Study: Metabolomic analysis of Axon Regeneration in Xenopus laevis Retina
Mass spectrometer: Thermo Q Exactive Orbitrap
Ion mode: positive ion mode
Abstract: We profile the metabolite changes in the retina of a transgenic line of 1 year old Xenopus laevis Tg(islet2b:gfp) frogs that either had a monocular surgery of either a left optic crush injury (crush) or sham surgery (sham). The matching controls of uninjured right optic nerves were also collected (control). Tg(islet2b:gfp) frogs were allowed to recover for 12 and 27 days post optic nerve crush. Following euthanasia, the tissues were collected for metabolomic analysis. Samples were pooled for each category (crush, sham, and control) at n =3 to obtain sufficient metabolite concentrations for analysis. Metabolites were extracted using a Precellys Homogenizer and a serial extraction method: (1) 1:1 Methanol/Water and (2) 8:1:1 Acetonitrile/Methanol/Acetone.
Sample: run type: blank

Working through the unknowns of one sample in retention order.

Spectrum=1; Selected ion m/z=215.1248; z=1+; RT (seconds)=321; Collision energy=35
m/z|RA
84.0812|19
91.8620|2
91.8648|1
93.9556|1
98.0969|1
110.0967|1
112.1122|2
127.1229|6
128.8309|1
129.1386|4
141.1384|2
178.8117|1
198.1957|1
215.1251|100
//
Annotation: Low-mass fragments fit 141.1384 C8H17N2+. No formula scored well. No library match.

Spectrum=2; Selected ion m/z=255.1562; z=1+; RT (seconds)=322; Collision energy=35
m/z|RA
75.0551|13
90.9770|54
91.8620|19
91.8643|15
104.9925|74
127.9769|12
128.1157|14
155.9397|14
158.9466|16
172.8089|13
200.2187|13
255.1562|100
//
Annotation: Best ion formula, uncertain: C12H24NaO4+. This ion alone may not settle the call. Much of the strong signal is not assigned to this ion.

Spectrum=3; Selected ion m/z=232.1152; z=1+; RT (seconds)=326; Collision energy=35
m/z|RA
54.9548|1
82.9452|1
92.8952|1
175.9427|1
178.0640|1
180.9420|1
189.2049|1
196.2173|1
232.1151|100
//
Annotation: Ion formula C8H19NNaO5+; adduct and structure open. This ion alone may not settle the call.

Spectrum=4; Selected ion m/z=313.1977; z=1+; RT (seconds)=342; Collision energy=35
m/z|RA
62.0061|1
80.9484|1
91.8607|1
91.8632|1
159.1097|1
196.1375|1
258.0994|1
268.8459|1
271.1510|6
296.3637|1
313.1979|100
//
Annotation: Ion C15H30NaO5+, likely [M+Na]+ of C15H30O5; structure open. A better scan would help confirm this.
Fragment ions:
313.1979 C15H30NaO5+ precursor
271.1510 C12H24NaO5+ (loss of C3H6)
Possible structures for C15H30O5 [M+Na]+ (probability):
C=CCOCC(C)OCC(C)OCC(C)OCC(C)O: 12%
C=CCOCCOCCOCCOCCOCCCC: 3%
none of these: 85%

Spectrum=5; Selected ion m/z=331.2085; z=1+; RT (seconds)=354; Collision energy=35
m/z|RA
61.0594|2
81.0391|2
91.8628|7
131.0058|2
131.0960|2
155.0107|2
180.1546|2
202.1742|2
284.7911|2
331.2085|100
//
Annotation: Best ion formula, uncertain: C15H32NaO6+. This ion alone may not settle the call.

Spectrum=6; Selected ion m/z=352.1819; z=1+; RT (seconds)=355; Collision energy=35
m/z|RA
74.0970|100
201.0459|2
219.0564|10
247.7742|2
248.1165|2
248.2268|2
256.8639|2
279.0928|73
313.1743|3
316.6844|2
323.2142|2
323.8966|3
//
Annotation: Low-mass fragments fit 74.0970 C4H12N+. Tentative formulas, best first: C21H23FN3O+ (score 0.28, explains 58%). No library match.

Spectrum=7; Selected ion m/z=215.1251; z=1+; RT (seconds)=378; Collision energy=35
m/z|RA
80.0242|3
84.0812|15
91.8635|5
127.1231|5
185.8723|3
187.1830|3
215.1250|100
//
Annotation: Low-mass fragments fit 80.0242 C3H2N3+. No formula scored well. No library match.

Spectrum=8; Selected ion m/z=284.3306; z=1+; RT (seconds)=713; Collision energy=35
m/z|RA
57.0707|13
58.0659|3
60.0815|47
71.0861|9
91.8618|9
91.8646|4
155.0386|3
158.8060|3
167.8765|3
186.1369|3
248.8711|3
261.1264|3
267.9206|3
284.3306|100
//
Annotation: Ion formula C19H42N+; adduct and structure open. A better scan would help confirm this.
Fragment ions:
284.3306 C19H42N+ precursor
71.0861 C5H11+
60.0815 C3H10N+
58.0659 C3H8N+
57.0707 C4H9+
Possible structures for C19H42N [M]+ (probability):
cetrimonium, CCCCCCCCCCCCCCCC[N+](C)(C)C: 38%
none of these: 62%

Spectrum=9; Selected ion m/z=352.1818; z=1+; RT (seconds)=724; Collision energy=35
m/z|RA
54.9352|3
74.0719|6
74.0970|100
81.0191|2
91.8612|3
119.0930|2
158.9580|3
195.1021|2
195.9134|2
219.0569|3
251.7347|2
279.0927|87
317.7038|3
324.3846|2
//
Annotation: Low-mass fragments fit 74.0970 C4H12N+, 74.0719 C2H8N3+. No formula scored well. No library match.

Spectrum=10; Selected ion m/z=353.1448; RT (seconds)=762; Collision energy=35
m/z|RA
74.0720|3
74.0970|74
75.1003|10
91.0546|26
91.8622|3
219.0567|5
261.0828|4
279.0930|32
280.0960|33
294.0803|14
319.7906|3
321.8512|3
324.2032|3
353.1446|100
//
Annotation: Low-mass fragments fit 91.0546 C7H7+, 74.0970 C4H12N+. Possible markers: 91.0546 (benzyl or tropylium). No formula scored well. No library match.

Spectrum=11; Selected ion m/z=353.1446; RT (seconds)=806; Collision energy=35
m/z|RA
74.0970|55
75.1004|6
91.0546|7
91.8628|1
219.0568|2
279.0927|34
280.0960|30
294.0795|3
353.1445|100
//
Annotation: Low-mass fragments fit 91.0546 C7H7+, 74.0970 C4H12N+. No formula scored well. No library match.

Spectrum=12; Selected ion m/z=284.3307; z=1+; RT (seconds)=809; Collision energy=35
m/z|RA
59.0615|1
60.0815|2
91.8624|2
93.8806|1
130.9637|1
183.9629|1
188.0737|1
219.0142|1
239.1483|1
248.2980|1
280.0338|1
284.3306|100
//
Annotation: Best ion formula, uncertain: C19H42N+.

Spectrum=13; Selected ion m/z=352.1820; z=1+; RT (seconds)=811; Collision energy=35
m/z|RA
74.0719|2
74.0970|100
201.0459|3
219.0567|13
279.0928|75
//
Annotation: Low-mass fragments fit 74.0970 C4H12N+. Tentative formulas, best first: C21H23FN3O+ (score 0.26, explains 100%). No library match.

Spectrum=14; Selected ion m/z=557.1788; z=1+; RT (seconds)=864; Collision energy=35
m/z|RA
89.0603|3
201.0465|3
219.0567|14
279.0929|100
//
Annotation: Ion formula C36H31O2P2+; adduct and structure open.

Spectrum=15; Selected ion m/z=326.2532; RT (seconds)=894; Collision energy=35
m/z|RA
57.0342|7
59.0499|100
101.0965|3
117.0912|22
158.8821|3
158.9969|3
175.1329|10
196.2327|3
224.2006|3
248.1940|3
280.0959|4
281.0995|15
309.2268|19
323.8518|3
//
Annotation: Likely PPG (5), CC(O)COC(C)COC(C)COC(C)COC(C)CO or a close isomer (C15H32O6, [M+NH4]+). Likely class: Organooxygen compounds.
Fragment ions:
309.2268 C15H33O6+ (loss of NH3)
175.1329 C9H19O3+ (loss of C6H17NO3)
117.0912 C6H13O2+
59.0499 C3H7O+
57.0342 C3H5O+
Possible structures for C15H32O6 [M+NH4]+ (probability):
PPG (5), CC(O)COC(C)COC(C)COC(C)COC(C)CO: 34%
OCCCOCCCOCCCOCCCOCCCO: 9%
CC(O)COCC(C)OC(C)COCC(C)OC(C)CO: 3%
none of these: 54%
